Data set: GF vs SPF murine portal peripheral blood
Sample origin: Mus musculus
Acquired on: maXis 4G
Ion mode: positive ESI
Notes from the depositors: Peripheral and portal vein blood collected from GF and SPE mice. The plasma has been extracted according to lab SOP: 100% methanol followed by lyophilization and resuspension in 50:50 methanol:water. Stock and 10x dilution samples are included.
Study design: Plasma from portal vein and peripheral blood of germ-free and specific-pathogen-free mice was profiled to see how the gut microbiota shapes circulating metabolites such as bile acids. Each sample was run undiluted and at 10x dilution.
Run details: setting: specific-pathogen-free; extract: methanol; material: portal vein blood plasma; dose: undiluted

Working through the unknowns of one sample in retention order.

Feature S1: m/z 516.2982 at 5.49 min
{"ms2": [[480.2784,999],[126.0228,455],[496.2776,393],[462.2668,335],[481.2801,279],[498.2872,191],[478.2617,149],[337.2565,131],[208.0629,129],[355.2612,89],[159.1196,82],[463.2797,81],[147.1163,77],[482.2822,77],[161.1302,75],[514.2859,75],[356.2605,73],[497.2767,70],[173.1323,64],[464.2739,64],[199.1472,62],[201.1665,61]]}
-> Ion formula C26H46NO7S+; adduct and structure open.

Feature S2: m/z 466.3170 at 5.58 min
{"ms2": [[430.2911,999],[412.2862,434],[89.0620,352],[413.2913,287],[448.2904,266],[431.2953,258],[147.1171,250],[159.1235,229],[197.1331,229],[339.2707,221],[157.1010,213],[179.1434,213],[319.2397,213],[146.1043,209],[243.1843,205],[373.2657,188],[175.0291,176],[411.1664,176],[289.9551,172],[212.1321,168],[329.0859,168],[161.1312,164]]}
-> Peaks explained: 413.2913 C23H41O6+, 412.2862 C26H38NO3+. Best ion formula, uncertain: C26H44NO6+.

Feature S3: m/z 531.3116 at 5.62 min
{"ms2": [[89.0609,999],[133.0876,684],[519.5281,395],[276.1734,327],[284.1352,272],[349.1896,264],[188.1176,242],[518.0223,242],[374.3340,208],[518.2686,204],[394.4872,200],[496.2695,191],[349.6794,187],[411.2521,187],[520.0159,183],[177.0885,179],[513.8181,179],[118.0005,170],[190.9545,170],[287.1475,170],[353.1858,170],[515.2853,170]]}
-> Best ion formula, uncertain: C26H47N2O7S+. A better scan would help confirm this.

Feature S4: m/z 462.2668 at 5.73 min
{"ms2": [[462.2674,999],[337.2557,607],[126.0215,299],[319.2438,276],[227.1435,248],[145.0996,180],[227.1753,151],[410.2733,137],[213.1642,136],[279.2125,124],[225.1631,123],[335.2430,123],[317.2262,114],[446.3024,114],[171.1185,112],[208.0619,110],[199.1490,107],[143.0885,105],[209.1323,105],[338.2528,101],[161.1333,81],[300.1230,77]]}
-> Best ion formula, uncertain: C26H40NO4S+.

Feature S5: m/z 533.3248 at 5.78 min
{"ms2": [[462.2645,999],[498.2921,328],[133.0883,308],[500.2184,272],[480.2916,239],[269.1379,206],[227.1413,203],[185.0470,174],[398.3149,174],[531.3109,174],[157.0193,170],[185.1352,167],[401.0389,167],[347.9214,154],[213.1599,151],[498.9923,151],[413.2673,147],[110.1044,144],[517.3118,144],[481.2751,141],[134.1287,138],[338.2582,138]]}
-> Fragments: 498.2921 C26H44NO6S+, 269.1379 C18H21S+. Best ion formula, uncertain: C26H49N2O7S+.

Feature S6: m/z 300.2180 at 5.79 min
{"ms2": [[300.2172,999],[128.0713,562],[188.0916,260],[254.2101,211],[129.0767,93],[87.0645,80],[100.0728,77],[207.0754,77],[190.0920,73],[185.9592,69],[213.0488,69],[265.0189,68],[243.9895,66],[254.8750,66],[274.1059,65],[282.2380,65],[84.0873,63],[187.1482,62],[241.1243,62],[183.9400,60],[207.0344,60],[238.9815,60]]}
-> Best ion formula, uncertain: C16H30NO4+. A better scan would help confirm this.

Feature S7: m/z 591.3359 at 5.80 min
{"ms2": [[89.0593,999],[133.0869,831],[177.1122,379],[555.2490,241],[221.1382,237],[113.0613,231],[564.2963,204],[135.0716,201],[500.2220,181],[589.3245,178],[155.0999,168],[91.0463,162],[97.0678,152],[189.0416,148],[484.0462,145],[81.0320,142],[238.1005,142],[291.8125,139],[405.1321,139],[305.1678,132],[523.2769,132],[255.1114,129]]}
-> Neutral losses: C5H8 to 523.2769. Small ions: 133.0869 C6H13O3+. Possible markers: 133.0869 (polyethylene glycol unit).

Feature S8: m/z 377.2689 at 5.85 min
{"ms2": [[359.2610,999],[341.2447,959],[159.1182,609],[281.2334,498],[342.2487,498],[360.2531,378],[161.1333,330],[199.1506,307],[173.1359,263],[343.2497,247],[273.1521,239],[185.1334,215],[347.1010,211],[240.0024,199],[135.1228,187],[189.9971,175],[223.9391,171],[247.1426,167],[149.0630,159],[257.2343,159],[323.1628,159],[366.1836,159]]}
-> Ion formula C23H37O4+; adduct and structure open. Much of the strong signal is not assigned to this ion.
